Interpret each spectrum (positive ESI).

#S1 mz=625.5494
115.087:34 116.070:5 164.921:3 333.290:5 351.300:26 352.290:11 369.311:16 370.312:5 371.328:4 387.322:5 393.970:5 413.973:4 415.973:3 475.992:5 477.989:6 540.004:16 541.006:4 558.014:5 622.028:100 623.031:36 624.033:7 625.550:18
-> The ion is C37H73N2O5+. Some main peaks are unassigned, so the spectrum may be mixed. Retention 9.3 min.

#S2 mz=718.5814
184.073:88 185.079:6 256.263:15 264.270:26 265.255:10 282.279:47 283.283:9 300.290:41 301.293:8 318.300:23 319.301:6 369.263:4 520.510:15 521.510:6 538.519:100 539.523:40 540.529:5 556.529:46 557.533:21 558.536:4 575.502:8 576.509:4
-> Losses from the precursor: C6H10O5 to 556.529, C6H12O6 to 538.519. No formula scored well. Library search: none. Retention 9.5 min.

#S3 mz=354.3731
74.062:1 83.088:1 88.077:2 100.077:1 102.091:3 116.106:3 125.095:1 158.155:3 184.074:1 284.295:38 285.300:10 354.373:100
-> Ion C23H48NO+, likely [M+H]+ of C23H47NO; structure open. Retention 9.5 min.
Fragment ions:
88.077 = C4H10NO+
102.091 = C5H12NO+
116.106 = C6H14NO+
158.155 = C9H20NO+
284.295 = C18H38NO+
354.373 = precursor
Chance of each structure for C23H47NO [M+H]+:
amylamine-C18:0, CCCCCCCCCCCCCCCCCC(=O)NCCCCC (30%)
N-(3-methylbutyl)octadecanamide, CCCCCCCCCCCCCCCCCC(=O)NCCC(C)C (14%)
CCCCCNC(=O)CCCCCCCCCCCCCCC(C)C (in silico) (5%)
CCCCCCCCCCCCCCCCCC(=O)NCC(C)CC (in silico) (4%)
other (47%)

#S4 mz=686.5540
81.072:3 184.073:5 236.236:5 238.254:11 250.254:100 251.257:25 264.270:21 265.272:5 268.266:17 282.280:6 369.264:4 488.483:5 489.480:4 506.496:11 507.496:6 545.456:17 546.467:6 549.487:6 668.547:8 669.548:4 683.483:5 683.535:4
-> A weak lead: HexCer 33:1;O2, C39H75NO8, [M+H]+. Retention 9.6 min.
Fragment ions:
236.236 = C16H30N+
238.254 = C16H32N+
250.254 = C17H32N+
264.270 = C18H34N+
268.266 = C17H34NO+
282.280 = C18H36NO+
369.264 = C21H37O5+
488.483 = C33H62NO+
506.496 = C33H64NO2+
507.496 = C37H63+
549.487 = C35H65O4+
668.547 = C39H74NO7+

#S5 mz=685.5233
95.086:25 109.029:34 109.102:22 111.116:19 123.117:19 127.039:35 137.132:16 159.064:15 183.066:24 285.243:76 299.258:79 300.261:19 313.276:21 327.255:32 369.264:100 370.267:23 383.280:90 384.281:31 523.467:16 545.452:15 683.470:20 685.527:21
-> Tentative composition C39H73O9+. Another ion of the same compound would help confirm this. Retention 9.6 min.
Fragment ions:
95.086 = C7H11+
109.029 = C6H5O2+
109.102 = C8H13+
123.117 = C9H15+
127.039 = C6H7O3+
137.132 = C10H17+
159.064 = C7H11O4+
183.066 = C9H11O4+
285.243 = C17H33O3+
299.258 = C18H35O3+
313.276 = C19H37O3+
327.255 = C19H35O4+
369.264 = C21H37O5+
383.280 = C22H39O5+
685.527 = precursor

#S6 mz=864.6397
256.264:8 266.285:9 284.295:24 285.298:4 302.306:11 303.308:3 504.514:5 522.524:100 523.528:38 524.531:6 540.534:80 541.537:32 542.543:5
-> A weak lead: Hex2Cer 34:0;O2, C46H89NO13, [M+H]+. Retention 9.6 min.
Fragment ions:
256.264 = C16H34NO+
266.285 = C18H36N+
284.295 = C18H38NO+
302.306 = C18H40NO2+
504.514 = C34H66NO+
522.524 = C34H68NO2+
540.534 = C34H70NO3+

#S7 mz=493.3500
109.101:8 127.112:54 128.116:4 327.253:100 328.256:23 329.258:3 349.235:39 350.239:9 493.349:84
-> Tentative composition C27H50NaO6+. Retention 9.7 min.
Fragment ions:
109.101 = C8H13+
127.112 = C8H15O+
349.235 = C19H34NaO4+
493.349 = precursor

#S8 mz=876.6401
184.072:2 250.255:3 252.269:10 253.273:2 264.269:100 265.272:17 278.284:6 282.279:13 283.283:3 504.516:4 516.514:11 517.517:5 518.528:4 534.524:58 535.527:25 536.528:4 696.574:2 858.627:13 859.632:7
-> A weak lead: Hex2Cer 35:1;O2, C47H89NO13, [M+H]+. Retention 9.7 min.
Fragment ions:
252.269 = C17H34N+
264.269 = C18H34N+
278.284 = C19H36N+
282.279 = C18H36NO+
516.514 = C35H66NO+
534.524 = C35H68NO2+
858.627 = C47H88NO12+

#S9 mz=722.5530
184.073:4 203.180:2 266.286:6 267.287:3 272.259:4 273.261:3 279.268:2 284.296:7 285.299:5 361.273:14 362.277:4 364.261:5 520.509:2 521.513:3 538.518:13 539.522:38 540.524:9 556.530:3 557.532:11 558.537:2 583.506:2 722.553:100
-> A weak lead: HexCer 34:1;O2, C40H77NO8, [M+Na]+. Retention 9.8 min.
Fragment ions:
203.180 = C15H23+
266.286 = C18H36N+
272.259 = C16H34NO2+
284.296 = C18H38NO+
521.513 = C38H65+
538.518 = C34H68NO3+
539.522 = C38H67O+
556.530 = C34H70NO4+
722.553 = precursor

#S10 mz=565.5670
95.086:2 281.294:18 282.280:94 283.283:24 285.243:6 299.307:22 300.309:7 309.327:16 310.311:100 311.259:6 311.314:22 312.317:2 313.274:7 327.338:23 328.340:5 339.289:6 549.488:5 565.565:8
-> Likely N-[2-(hexadecanoylamino)ethyl]octadecanamide, CCCCCCCCCCCCCCCCCC(=O)NCCNC(=O)CCCCCCCCCCCCCCC or a close isomer (C36H72N2O2, [M+H]+). Retention 9.8 min.
Fragment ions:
281.294 = C18H37N2+
282.280 = C18H36NO+
299.307 = C18H39N2O+
309.327 = C20H41N2+
310.311 = C20H40NO+
327.338 = C20H43N2O+
565.565 = precursor
Chance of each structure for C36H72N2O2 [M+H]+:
N-[2-(hexadecanoylamino)ethyl]octadecanamide, CCCCCCCCCCCCCCCCCC(=O)NCCNC(=O)CCCCCCCCCCCCCCC (72%)
other (28%)

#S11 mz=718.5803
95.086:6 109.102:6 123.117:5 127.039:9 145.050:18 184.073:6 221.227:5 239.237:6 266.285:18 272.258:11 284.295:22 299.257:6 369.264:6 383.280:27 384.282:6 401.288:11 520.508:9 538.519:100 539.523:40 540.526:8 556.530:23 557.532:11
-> Probably HexCer 34:0;O3, C40H79NO9, as [M+H]+. Retention 9.9 min.
Fragment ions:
95.086 = C7H11+
109.102 = C8H13+
123.117 = C9H15+
127.039 = C6H7O3+
145.050 = C6H9O4+
221.227 = C16H29+
239.237 = C16H31O+
266.285 = C18H36N+
272.258 = C16H34NO2+
284.295 = C18H38NO+
299.257 = C18H35O3+
369.264 = C21H37O5+
383.280 = C22H39O5+
401.288 = C22H41O6+
520.508 = C34H66NO2+
538.519 = C34H68NO3+
556.530 = C34H70NO4+

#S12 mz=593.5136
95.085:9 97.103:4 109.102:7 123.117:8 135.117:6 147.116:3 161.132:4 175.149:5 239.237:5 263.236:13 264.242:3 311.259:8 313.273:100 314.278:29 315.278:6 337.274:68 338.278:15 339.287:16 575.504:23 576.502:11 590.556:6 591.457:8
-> Tentative composition C37H69O5+. Retention 9.9 min.
Fragment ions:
95.085 = C7H11+
109.102 = C8H13+
123.117 = C9H15+
135.117 = C10H15+
175.149 = C13H19+
239.237 = C16H31O+
263.236 = C18H31O+
311.259 = C19H35O3+
313.273 = C19H37O3+
337.274 = C21H37O3+
575.504 = C37H67O4+

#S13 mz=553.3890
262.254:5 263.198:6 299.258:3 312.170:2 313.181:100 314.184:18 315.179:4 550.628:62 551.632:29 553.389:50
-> Tentative composition C30H58NaO5S+. Retention 10.0 min.

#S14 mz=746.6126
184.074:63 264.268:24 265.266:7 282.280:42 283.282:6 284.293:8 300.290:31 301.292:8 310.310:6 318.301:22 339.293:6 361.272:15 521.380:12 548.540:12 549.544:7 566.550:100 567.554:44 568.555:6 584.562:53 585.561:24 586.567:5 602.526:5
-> Losses from the precursor: C6H10O5 to 584.562, C6H12O6 to 566.550. No formula scored well. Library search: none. Retention 10.1 min.

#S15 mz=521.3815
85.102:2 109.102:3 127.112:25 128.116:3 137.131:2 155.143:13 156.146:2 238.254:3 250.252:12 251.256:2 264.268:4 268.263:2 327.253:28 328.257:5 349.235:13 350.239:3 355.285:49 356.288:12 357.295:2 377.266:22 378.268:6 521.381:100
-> Tentative composition C29H54NaO6+. Retention 10.1 min.
Fragment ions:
109.102 = C8H13+
127.112 = C8H15O+
155.143 = C10H19O+
349.235 = C19H34NaO4+
377.266 = C21H38NaO4+
521.381 = precursor

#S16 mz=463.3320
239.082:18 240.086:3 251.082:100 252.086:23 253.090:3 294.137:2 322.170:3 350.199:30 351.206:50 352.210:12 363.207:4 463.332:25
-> [M+H]+ of C30H42N2O2; a weak lead is 1,4-bis(octylamino)anthracene-9,10-dione, CCCCCCCCNc1ccc(NCCCCCCCC)c2c1C(=O)c1ccccc1C2=O or something close to it. Class: Anthracenes. Retention 10.2 min.
Fragment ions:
239.082 = C14H11N2O2+
251.082 = C15H11N2O2+
351.206 = C22H27N2O2+
463.332 = precursor
Chance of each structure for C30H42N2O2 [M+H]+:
1,4-bis(octylamino)anthracene-9,10-dione, CCCCCCCCNc1ccc(NCCCCCCCC)c2c1C(=O)c1ccccc1C2=O (26%)
1,4-bis(2-ethylhexylamino)anthracene-9,10-dione, CCCCC(CC)CNc1ccc(NCC(CC)CCCC)c2c1C(=O)c1ccccc1C2=O (26%)
other (48%)

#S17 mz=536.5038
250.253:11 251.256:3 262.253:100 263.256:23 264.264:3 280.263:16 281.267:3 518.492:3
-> A weak lead: Cer 34:2;O2, C34H65NO3, [M+H]+. Retention 10.2 min.
Fragment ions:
250.253 = C17H32N+
262.253 = C18H32N+
280.263 = C18H34NO+

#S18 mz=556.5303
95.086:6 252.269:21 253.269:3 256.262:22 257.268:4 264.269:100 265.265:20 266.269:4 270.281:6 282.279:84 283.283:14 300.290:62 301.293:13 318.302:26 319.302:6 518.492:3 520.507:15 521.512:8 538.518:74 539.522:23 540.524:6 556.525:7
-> A weak lead: Cer 34:0;O3, C34H69NO4, [M+H]+. Retention 10.3 min.
Fragment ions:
95.086 = C7H11+
252.269 = C17H34N+
256.262 = C16H34NO+
264.269 = C18H34N+
270.281 = C17H36NO+
282.279 = C18H36NO+
300.290 = C18H38NO2+
318.302 = C18H40NO3+
520.507 = C34H66NO2+
538.518 = C34H68NO3+
556.525 = precursor

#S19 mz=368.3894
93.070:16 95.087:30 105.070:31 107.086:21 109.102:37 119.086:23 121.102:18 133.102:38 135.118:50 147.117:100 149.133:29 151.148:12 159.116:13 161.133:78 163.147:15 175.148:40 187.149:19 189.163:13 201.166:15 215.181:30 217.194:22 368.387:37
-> Tentative composition C24H50NO+. This scan alone may not settle the call. Retention 10.4 min.

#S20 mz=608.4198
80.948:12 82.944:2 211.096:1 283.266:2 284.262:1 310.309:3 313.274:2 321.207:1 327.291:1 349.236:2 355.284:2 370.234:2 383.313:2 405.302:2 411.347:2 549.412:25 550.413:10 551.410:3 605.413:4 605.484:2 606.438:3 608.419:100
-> Ion C36H60NNaO3P+, likely [M+Na]+ of C36H60NO3P; structure open. Class: Benzene and substituted derivatives. Another ion of the same compound would help confirm this. Retention 10.5 min.

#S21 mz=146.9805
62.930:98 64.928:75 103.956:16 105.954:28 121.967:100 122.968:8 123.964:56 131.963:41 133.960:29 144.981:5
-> Reads as inorganic or metal-containing ion. Retention 10.5 min.

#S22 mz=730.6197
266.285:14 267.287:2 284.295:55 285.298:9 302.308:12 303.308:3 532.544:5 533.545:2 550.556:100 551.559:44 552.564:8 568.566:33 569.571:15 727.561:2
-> Probably HexCer 36:0;O2, C42H83NO8, as [M+H]+. Retention 10.6 min.
Fragment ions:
266.285 = C18H36N+
284.295 = C18H38NO+
302.308 = C18H40NO2+
532.544 = C36H70NO+
550.556 = C36H72NO2+
568.566 = C36H74NO3+

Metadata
Organism or sample type: Homo sapiens
Acquired on: maXis
Preparation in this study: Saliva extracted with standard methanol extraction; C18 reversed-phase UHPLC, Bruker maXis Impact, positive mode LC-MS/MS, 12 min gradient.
This injection: time: time point 4; extract: methanol; material: saliva
Title: SEED - Saliva Metabolomics
Tags: SEED, Saliva
Repository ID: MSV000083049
